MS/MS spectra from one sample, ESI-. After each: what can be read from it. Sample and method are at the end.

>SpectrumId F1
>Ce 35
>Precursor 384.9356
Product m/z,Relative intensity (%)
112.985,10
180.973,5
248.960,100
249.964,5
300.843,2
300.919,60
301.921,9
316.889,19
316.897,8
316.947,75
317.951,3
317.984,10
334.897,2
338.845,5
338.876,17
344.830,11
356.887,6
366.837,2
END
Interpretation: Reads as inorganic or metal-containing ion. Estimated probability 0.80.

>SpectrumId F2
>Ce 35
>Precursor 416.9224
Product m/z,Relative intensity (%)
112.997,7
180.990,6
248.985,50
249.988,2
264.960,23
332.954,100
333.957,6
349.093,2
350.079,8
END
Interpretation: Reads as inorganic or metal-containing ion. Estimated probability 0.65.

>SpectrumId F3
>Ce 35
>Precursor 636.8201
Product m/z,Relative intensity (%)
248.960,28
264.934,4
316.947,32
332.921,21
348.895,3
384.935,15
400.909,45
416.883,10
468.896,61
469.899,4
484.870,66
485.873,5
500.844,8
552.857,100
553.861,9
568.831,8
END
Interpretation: Reads as inorganic or metal-containing ion. Estimated probability 0.80.

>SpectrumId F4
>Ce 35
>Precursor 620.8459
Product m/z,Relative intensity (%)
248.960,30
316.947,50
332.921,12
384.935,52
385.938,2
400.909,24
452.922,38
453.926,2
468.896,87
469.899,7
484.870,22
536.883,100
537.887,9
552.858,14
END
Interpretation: Reads as inorganic or metal-containing ion. Estimated probability 0.80.

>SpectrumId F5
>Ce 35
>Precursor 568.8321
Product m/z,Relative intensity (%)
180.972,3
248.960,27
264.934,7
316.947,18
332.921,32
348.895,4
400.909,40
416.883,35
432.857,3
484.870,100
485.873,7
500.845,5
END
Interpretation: Reads as inorganic or metal-containing ion. Estimated probability 0.80.

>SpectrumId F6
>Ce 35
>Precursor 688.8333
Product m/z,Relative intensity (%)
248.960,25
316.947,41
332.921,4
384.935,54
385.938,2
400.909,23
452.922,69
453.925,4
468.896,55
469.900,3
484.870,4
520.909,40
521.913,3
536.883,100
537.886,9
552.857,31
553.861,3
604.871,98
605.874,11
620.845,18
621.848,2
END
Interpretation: Reads as inorganic or metal-containing ion. Estimated probability 0.80.

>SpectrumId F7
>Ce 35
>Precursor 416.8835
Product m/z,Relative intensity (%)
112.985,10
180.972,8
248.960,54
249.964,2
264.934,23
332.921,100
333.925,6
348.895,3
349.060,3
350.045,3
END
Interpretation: Reads as inorganic or metal-containing ion. Estimated probability 0.65.

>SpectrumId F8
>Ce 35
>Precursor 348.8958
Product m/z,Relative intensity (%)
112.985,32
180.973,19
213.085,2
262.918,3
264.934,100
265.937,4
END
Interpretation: Reads as inorganic or metal-containing ion. Estimated probability 0.65.

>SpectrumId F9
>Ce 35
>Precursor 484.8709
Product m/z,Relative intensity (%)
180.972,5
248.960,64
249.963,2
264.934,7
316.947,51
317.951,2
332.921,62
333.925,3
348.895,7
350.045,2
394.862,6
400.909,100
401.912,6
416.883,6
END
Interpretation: Reads as inorganic or metal-containing ion. Estimated probability 0.80.

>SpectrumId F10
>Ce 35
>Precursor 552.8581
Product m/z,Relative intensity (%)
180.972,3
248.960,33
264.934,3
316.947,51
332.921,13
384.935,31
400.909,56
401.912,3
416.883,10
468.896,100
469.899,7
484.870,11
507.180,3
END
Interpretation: Reads as inorganic or metal-containing ion. Estimated probability 0.80.

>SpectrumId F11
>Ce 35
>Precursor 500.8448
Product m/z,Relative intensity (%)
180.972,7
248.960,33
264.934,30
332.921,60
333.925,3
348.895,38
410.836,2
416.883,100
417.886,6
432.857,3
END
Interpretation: Reads as inorganic or metal-containing ion. Estimated probability 0.80.

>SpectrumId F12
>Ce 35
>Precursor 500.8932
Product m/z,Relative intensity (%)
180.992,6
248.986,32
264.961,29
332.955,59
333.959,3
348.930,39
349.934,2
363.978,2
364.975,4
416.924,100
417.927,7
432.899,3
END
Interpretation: Reads as inorganic or metal-containing ion. Estimated probability 0.65.

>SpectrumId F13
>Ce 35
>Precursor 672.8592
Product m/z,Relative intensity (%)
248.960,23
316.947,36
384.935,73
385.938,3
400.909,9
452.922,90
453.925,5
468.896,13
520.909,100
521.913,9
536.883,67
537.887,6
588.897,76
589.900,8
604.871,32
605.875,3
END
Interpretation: Reads as inorganic or metal-containing ion. Estimated probability 0.80.

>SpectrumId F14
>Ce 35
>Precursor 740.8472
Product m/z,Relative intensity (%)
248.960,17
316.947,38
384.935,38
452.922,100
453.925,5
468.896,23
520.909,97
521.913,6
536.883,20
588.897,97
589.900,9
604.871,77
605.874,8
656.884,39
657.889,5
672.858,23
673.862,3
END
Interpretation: Reads as salt cluster ion (C11H7O18F6Na7K-). Estimated probability 0.58.

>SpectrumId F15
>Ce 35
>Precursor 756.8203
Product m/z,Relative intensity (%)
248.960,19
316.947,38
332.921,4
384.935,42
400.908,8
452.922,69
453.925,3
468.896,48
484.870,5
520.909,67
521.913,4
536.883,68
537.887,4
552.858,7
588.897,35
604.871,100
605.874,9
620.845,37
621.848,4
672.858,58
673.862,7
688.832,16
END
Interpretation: Reads as salt cluster ion (C11H11O22Na8K2-). Estimated probability 0.54.
